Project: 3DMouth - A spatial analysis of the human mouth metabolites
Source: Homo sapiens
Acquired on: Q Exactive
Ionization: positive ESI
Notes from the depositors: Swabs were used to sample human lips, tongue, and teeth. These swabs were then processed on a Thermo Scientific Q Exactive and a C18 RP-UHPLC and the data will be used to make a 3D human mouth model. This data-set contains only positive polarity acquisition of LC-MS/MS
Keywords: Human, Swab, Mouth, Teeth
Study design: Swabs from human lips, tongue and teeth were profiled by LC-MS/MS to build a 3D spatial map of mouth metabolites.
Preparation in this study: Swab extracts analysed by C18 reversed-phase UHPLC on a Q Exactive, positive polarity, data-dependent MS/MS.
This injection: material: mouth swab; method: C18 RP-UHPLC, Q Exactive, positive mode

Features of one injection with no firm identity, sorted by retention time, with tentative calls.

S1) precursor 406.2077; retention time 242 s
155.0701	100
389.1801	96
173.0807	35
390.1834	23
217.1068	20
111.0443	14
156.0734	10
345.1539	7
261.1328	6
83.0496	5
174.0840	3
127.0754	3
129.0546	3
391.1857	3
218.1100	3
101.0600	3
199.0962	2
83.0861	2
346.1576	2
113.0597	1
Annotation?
Tentatively 1,4,7,14,17-pentaoxacyclotricosane-8,13,18,23-tetrone, O=C1CCCCC(=O)OCCOC(=O)CCCCC(=O)OCCOCCO1 or a related isomer (C18H28O9, [M+NH4]+). Class: Carboxylic acids and derivatives. Confidence 0.53.
Fragment ions: 83.0496 C5H7O+ | 111.0443 C6H7O2+ | 217.1068 C10H17O5+ | 261.1328 C12H21O6+ | 345.1539 C16H25O8+ | 389.1801 C18H29O9+
Structure candidates for C18H28O9 [M+NH4]+, most likely first: 1,4,7,14,17-pentaoxacyclotricosane-8,13,18,23-tetrone, O=C1CCCCC(=O)OCCOC(=O)CCCCC(=O)OCCOCCO1, p=38% | other, p=62%

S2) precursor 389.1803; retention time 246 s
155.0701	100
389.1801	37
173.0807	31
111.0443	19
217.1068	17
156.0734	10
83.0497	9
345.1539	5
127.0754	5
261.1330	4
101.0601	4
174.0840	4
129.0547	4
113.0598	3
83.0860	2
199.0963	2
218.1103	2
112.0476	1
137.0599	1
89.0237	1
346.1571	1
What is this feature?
Tentative composition C18H29O9+. Possibly formed in the source. Confidence 0.85.
Fragment ions: 83.0497 C5H7O+ | 111.0443 C6H7O2+ | 127.0754 C7H11O2+ | 217.1068 C10H17O5+ | 345.1539 C16H25O8+ | 389.1801 C18H29O9+ precursor

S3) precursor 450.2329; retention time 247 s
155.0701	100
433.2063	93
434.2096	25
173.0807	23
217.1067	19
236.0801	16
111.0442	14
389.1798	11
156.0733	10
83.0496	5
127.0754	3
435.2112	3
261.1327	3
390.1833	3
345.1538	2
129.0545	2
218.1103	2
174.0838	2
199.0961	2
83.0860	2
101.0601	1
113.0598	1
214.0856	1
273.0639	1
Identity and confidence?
Likely 1,4,7,14,17,20-hexaoxacyclohexacosane-8,13,21,26-tetrone, O=C1CCCCC(=O)OCCOCCOC(=O)CCCCC(=O)OCCOCCO1 (C20H32O10, [M+NH4]+). Class: Carboxylic acids and derivatives. Confidence 0.74.
Fragment ions: 83.0496 C5H7O+ | 111.0442 C6H7O2+ | 217.1067 C10H17O5+ | 389.1798 C18H29O9+ | 433.2063 C20H33O10+
Structure candidates for C20H32O10 [M+NH4]+, most likely first: 1,4,7,14,17,20-hexaoxacyclohexacosane-8,13,21,26-tetrone, O=C1CCCCC(=O)OCCOCCOC(=O)CCCCC(=O)OCCOCCO1, p=74% | other, p=26%

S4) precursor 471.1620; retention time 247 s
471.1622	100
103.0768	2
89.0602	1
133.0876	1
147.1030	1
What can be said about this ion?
[M+K]+ of C20H32O10; best candidate, uncertain: 1,4,7,14,17,20-hexaoxacyclohexacosane-8,13,21,26-tetrone, O=C1CCCCC(=O)OCCOCCOC(=O)CCCCC(=O)OCCOCCO1. Class: Carboxylic acids and derivatives. This ion alone may not settle the call. Confidence 0.59.
Fragment ions: 89.0602 C4H9O2+ | 103.0768 C5H11O2+ | 133.0876 C6H13O3+ | 147.1030 C7H15O3+ | 471.1622 C20H32KO10+ precursor

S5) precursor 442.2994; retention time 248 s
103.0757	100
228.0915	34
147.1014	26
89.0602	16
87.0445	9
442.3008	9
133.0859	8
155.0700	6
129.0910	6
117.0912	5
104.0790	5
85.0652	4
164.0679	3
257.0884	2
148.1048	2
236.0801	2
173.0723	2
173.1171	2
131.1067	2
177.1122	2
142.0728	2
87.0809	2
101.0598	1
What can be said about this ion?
Tentative composition C20H44NO9+. Confidence 0.56.
Fragment ions: 85.0652 C5H9O+ | 87.0445 C4H7O2+ | 89.0602 C4H9O2+ | 103.0757 C5H11O2+ | 117.0912 C6H13O2+ | 129.0910 C7H13O2+ | 133.0859 C6H13O3+ | 147.1014 C7H15O3+ | 442.3008 C20H44NO9+ precursor
Structure candidates for C20H40O9 [M+NH4]+, most likely first: C=CCOCCOCCOCCOCCOCCOCCOCCOCCOC, p=40% | other, p=60%

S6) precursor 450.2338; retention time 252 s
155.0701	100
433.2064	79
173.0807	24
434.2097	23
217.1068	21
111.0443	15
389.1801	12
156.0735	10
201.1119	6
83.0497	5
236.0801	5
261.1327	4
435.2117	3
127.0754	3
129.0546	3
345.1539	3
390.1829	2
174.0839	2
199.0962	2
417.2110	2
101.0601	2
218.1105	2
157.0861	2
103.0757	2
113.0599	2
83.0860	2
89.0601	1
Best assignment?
Likely 1,4,7,14,17,20-hexaoxacyclohexacosane-8,13,21,26-tetrone, O=C1CCCCC(=O)OCCOCCOC(=O)CCCCC(=O)OCCOCCO1 (C20H32O10, [M+NH4]+). Class: Carboxylic acids and derivatives. Confidence 0.74.
Fragment ions: 83.0497 C5H7O+ | 111.0443 C6H7O2+ | 201.1119 C10H17O4+ | 217.1068 C10H17O5+ | 389.1801 C18H29O9+ | 433.2064 C20H33O10+
Structure candidates for C20H32O10 [M+NH4]+, most likely first: 1,4,7,14,17,20-hexaoxacyclohexacosane-8,13,21,26-tetrone, O=C1CCCCC(=O)OCCOCCOC(=O)CCCCC(=O)OCCOCCO1, p=74% | other, p=26%

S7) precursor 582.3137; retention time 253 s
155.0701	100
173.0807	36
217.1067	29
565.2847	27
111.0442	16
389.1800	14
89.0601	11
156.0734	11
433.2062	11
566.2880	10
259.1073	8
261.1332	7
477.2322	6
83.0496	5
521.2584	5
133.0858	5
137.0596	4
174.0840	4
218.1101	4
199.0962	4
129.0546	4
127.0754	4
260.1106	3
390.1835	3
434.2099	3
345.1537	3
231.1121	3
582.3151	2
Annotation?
Tentative composition C26H48NO13+. Confidence 0.54.
Fragment ions: 83.0496 C5H7O+ | 89.0601 C4H9O2+ | 111.0442 C6H7O2+ | 133.0858 C6H13O3+ | 137.0596 C8H9O2+ | 217.1067 C10H17O5+ | 261.1332 C12H21O6+ | 389.1800 C18H29O9+ | 433.2062 C20H33O10+ | 477.2322 C22H37O11+ | 521.2584 C24H41O12+ | 565.2847 C26H45O13+ | 582.3151 C26H48NO13+ precursor

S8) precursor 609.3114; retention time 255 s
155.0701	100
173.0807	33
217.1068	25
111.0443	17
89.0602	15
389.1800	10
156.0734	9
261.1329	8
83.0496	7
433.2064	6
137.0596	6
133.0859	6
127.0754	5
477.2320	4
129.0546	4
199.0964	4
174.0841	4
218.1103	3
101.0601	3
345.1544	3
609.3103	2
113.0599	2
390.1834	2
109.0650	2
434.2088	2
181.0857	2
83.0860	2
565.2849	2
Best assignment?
Tentative composition C28H49O14+. Confidence 0.85.
Fragment ions: 83.0496 C5H7O+ | 89.0602 C4H9O2+ | 111.0443 C6H7O2+ | 127.0754 C7H11O2+ | 129.0546 C6H9O3+ | 133.0859 C6H13O3+ | 137.0596 C8H9O2+ | 217.1068 C10H17O5+ | 261.1329 C12H21O6+ | 389.1800 C18H29O9+ | 433.2064 C20H33O10+ | 477.2320 C22H37O11+ | 609.3103 C28H49O14+ precursor
